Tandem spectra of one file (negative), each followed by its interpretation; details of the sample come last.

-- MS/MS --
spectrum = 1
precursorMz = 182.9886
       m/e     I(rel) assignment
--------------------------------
  112.9852         88  C2F3O2-
   68.9954        100     CF3-
   59.0136          4
   57.0342          3
Annotation: Composition C3HF6O2-; not identified further. This scan alone may not settle the call. Confidence 0.98. It comes off at 698 s. Collision energy 35.

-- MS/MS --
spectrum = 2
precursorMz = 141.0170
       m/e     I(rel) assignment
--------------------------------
   59.0135        100  C2H3O2-
Annotation: Ion formula probably C4H6NaO4-. This ion alone may not settle the call. Confidence 0.89. It comes off at 721 s. Collision energy 35.

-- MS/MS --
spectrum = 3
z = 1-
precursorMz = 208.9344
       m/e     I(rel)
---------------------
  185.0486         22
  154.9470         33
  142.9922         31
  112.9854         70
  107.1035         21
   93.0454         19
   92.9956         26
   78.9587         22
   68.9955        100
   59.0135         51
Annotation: No confident formula. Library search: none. It comes off at 727 s. Collision energy 35.

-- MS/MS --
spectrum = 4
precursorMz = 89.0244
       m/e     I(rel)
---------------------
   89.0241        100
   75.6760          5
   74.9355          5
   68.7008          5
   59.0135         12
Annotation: Composition C3H5O3-; not identified further. This scan alone may not settle the call. It comes off at 805 s. Collision energy 35.

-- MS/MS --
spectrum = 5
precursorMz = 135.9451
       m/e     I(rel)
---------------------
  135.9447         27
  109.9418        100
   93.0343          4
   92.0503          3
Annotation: Reads as inorganic or metal-containing ion. Confidence 0.80. It comes off at 812 s. Collision energy 35.

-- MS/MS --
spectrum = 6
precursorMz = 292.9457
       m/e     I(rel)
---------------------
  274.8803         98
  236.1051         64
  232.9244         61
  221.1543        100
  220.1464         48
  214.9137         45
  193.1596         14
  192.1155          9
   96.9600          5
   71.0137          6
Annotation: Reads as inorganic or metal-containing ion. Confidence 0.80. The spectrum may be mixed. It comes off at 888 s. Collision energy 35.

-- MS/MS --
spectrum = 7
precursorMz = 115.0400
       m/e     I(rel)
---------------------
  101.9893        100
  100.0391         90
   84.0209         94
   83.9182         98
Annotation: Composition C5H7O3-; not identified further. Much of the strong signal is not assigned to this ion. It comes off at 900 s. Collision energy 35.

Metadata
Sample origin: Homo sapiens
Mass spectrometer: Thermo Orbitrap Fusion Lumos Tribrid
Clinical group: leukemia
Material: pre-infusion CD19 CAR-T cells
Method: HILIC negative mode
Sample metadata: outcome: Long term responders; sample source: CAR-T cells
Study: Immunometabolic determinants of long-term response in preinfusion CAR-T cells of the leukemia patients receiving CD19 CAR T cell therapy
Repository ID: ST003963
